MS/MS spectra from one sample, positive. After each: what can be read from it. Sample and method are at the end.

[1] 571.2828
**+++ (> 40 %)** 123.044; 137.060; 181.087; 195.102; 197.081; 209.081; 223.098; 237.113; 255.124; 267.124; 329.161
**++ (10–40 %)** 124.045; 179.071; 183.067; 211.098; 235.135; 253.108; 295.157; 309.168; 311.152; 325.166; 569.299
Candidate ion formulas, none certain: C32H44O7P+ 0.11. RT = 12.5 min

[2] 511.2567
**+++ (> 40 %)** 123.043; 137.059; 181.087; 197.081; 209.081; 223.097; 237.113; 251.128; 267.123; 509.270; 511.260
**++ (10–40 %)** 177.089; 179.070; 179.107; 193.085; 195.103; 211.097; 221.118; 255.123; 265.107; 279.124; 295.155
Candidate ion formulas, none certain: C26H39O10+ 0.16. RT = 13.1 min

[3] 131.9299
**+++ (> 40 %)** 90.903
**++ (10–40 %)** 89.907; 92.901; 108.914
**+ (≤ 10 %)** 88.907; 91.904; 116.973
Reads as inorganic or metal-containing ion. RT = 13.2 min

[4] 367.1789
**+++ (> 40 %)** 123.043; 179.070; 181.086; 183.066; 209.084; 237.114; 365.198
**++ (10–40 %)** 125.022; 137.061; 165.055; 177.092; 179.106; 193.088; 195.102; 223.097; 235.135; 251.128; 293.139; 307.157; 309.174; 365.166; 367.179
Losses from the precursor: C2H4O2 to 307.157, C5H8O4 to 235.135. Candidate ion formulas, none certain: C16H31O7S+ 0.22. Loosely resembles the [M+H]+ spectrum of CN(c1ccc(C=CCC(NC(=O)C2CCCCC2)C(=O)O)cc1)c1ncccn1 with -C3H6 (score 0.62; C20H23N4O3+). RT = 13.0 min

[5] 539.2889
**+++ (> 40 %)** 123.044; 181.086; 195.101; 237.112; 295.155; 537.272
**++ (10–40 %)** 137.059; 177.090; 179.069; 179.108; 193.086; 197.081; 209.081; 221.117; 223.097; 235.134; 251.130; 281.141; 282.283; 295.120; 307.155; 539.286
Candidate ion formulas, none certain: C28H43O10+ 0.11. RT = 12.4 min

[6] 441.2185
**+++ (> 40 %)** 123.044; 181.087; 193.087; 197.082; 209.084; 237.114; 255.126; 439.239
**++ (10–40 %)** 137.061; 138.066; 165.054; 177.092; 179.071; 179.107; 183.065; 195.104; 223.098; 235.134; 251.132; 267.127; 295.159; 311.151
Losses from the precursor: C6H10O4 to 295.159. Candidate ion formulas, none certain: C28H29N2O3+ 0.10. RT = 12.7 min

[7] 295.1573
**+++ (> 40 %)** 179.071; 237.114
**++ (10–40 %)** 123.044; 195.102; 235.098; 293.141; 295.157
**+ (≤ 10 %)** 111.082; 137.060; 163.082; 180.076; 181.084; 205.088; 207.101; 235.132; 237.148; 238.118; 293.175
Candidate ion formulas, none certain: C16H23O5+ 0.22. RT = 12.6 min

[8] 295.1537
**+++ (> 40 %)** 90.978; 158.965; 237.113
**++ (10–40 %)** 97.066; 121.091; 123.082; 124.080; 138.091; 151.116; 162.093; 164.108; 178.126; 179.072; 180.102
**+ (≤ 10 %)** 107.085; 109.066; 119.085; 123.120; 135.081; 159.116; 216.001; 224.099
Best ion formula, uncertain: C14H24NaO5+. This scan alone may not settle the call. Much of the strong signal is not assigned to this ion. RT = 13.2 min

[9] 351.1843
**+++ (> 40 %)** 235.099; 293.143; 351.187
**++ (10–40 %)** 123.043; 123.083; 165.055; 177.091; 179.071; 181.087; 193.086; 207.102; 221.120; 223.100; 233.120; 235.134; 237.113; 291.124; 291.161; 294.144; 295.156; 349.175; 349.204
Losses from the precursor: C2H4O2 to 291.161. RT = 12.7 min

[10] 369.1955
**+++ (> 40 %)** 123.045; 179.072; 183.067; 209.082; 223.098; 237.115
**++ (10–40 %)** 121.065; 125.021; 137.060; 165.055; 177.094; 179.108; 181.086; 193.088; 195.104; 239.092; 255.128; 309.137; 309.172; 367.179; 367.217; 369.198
Best ion formula, uncertain: C19H29O7+. This spectrum alone may not be enough to confirm it. RT = 12.7 min.
Peak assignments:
  121.065: C8H9O+
  123.045: C7H7O2+
  137.060: C8H9O2+
  165.055: C9H9O3+
  179.072: C10H11O3+
  179.108: C11H15O2+
  181.086: C10H13O3+
  183.067: C9H11O4+
  195.104: C11H15O3+
  209.082: C11H13O4+
  223.098: C12H15O4+
  237.115: C13H17O4+
  239.092: C12H15O5+
  309.172: C17H25O5+

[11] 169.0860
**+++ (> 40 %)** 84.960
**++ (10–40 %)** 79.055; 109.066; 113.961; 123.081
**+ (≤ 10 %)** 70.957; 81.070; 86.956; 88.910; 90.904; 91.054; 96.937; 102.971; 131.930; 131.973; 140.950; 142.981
Losses from the precursor: CH2O2 to 123.081, C2H4O2 to 109.066. Fragments with one fitting formula: 81.070 C6H9+, 79.055 C6H7+. RT = 13.3 min

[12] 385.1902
**+++ (> 40 %)** 123.044; 179.071; 183.066; 255.125
**++ (10–40 %)** 121.064; 125.023; 137.060; 138.067; 163.076; 164.085; 179.110; 181.088; 193.086; 195.105; 197.081; 209.087; 223.097; 237.113; 251.128; 253.110; 295.155; 383.214
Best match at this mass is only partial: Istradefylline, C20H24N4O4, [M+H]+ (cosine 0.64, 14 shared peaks). RT = 12.6 min

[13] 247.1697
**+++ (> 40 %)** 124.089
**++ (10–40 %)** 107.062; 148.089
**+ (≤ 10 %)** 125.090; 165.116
Best ion formula, uncertain: C12H19N6+. This scan alone may not settle the call. Much of the strong signal is not assigned to this ion. RT = 13.1 min

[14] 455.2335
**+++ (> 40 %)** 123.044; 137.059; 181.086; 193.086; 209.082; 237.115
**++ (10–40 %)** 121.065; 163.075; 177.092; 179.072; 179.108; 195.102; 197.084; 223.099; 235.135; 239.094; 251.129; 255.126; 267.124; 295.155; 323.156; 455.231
Candidate ion formulas, none certain: C29H31N2O3+ 0.12. RT = 12.8 min

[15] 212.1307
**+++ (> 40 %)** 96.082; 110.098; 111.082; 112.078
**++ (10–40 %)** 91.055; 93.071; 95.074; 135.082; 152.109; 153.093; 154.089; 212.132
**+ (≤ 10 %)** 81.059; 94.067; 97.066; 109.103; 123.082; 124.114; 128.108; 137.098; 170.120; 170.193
Best ion formula, uncertain: C11H18NO3+. This scan alone may not settle the call. RT = 13.1 min.
Peak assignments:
  91.055: C7H7+
  93.071: C7H9+
  96.082: C6H10N+
  97.066: C6H9O+
  110.098: C7H12N+
  111.082: C7H11O+
  123.082: C8H11O+
  124.114: C8H14N+
  128.108: C7H14NO+
  135.082: C9H11O+

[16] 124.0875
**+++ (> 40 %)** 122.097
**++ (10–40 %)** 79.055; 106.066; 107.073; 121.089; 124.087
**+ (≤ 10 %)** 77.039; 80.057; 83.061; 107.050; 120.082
Best ion formula, uncertain: C6H10N3+. This scan alone may not settle the call. Much of the strong signal is not assigned to this ion. RT = 13.2 min

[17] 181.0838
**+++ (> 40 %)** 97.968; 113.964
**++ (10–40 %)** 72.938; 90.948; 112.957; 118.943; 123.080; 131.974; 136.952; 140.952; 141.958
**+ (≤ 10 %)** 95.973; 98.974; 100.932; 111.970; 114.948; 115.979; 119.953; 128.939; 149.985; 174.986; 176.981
Reads as inorganic or metal-containing ion. RT = 13.4 min

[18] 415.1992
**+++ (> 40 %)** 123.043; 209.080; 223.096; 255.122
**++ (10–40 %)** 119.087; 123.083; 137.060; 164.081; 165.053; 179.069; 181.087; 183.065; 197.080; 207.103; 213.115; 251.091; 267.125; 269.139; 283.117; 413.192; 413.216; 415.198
Best ion formula, uncertain: C18H32NaO9+. This ion alone may not settle the call. RT = 13.1 min.
Peak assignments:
  119.087: C9H11+
  123.043: C7H7O2+
  137.060: C8H9O2+
  165.053: C7H10NaO3+
  181.087: C10H13O3+
  183.065: C9H11O4+
  207.103: C12H15O3+
  251.091: C11H16NaO5+
  269.139: C14H21O5+
  283.117: C12H20NaO6+

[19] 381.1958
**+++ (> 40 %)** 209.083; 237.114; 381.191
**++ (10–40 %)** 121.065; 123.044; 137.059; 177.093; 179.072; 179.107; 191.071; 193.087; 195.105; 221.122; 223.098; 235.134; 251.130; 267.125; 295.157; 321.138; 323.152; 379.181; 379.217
Candidate ion formulas, none certain: C18H29N4O3S+ 0.17. RT = 12.9 min

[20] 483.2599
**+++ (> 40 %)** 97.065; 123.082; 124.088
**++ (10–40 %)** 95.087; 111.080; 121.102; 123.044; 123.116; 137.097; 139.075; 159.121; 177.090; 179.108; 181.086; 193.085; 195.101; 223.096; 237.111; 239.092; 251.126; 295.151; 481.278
Fragments with one fitting formula: 137.097 C9H13O+, 121.102 C9H13+, 95.087 C7H11+. RT = 11.9 min

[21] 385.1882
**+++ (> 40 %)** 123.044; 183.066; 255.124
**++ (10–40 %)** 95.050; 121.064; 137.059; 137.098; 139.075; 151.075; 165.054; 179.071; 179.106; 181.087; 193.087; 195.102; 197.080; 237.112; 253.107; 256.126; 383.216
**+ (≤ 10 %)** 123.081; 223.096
Best ion formula, uncertain: C17H30NaO8+. RT = 13.1 min.
Peak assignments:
  95.050: C6H7O+
  121.064: C8H9O+
  123.044: C7H7O2+
  123.081: C8H11O+
  137.059: C8H9O2+
  139.075: C8H11O2+
  151.075: C9H11O2+
  165.054: C9H9O3+
  179.071: C10H11O3+
  181.087: C10H13O3+
  183.066: C9H11O4+
  193.087: C11H13O3+
  195.102: C11H15O3+
  223.096: C10H16NaO4+
  237.112: C11H18NaO4+
  253.107: C11H18NaO5+
  255.124: C13H19O5+

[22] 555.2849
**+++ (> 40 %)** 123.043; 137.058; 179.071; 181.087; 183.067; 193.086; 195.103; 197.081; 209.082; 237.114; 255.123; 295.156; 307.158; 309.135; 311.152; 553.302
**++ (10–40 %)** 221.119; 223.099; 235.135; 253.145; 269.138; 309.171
Candidate ion formulas, none certain: C25H47O11S+ 0.10. RT = 13.1 min

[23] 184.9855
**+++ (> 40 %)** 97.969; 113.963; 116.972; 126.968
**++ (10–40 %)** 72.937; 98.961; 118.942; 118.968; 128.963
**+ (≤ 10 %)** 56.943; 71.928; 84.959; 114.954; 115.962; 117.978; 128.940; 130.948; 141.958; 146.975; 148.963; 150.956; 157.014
Reads as inorganic or metal-containing ion. RT = 13.3 min

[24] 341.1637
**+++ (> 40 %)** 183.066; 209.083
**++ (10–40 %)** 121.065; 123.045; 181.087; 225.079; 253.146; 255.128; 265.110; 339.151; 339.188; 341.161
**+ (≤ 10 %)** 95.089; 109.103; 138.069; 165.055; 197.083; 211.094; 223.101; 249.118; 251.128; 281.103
Candidate ion formulas, none certain: C16H26N2O4P+ 0.65; C14H29O7S+ 0.28. If right, neutral C16H25N2O4P, [M+H]+. If C16H26N2O4P+: assigned ions: 281.103 C13H18N2O3P+, 121.065 C8H9O+, 109.103 C8H13+. RT = 12.8 min

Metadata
Organism: Homo sapiens
MS platform: maXis
Sample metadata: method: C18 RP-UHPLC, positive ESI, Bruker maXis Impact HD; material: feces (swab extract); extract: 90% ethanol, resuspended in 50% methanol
Dataset: feeding study
Repository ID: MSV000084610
